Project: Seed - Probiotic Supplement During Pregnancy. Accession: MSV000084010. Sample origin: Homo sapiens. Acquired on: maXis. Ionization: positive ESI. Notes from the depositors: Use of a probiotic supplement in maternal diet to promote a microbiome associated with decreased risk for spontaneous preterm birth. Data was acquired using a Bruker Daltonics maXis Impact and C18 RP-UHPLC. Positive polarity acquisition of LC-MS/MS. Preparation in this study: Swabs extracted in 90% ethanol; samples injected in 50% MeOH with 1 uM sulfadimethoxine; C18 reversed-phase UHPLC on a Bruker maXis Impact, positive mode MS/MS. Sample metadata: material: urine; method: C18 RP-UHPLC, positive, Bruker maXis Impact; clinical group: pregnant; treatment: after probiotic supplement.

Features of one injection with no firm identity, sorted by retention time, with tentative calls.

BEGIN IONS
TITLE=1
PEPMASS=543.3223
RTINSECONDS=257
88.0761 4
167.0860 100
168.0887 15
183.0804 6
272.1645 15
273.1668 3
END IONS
Best ion formula, uncertain: C34H43N2O4+. Likely class: Benzene and substituted derivatives.
Candidates for C17H21NO2 [2M+H]+, with the chance of each: Diphenhydramine-N-oxide, C[N+](C)([O-])CCOC(c1ccccc1)c1ccccc1, p=30% | other, p=70%
Assigned peaks: 272.1645 C17H22NO2+ | 183.0804 C13H11O+ | 167.0860 C13H11+ | 88.0761 C4H10NO+

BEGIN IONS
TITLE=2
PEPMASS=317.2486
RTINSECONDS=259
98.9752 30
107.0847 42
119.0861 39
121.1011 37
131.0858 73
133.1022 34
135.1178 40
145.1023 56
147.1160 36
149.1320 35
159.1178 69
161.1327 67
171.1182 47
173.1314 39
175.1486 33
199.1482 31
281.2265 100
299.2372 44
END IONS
Tentatively pregnenolone, CC(=O)C1CCC2C3CC=C4CC(O)CCC4(C)C3CCC12C (C21H32O2, [M+H]+). Likely class: Steroids and steroid derivatives.
Candidates for C21H32O2 [M+H]+, with the chance of each: pregnenolone, CC(=O)C1CCC2C3CC=C4CC(O)CCC4(C)C3CCC12C, p=50% | CC(=O)C1CCC2C3CC=C4CCCC(O)C4(C)C3CCC12C, p=5% | other, p=45%
Assigned peaks: 299.2372 C21H31O+ (H2O lost) | 281.2265 C21H29+ (2 H2O lost) | 199.1482 C15H19+ | 175.1486 C13H19+ | 171.1182 C13H15+ | 161.1327 C12H17+ | 159.1178 C12H15+ | 149.1320 C11H17+ | 145.1023 C11H13+ | 135.1178 C10H15+ | 133.1022 C10H13+ | 131.0858 C10H11+ | 121.1011 C9H13+ | 119.0861 C9H11+

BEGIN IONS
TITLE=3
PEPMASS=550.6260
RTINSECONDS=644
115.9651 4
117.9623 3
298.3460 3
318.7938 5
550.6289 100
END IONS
Reads as inorganic or metal-containing ion.
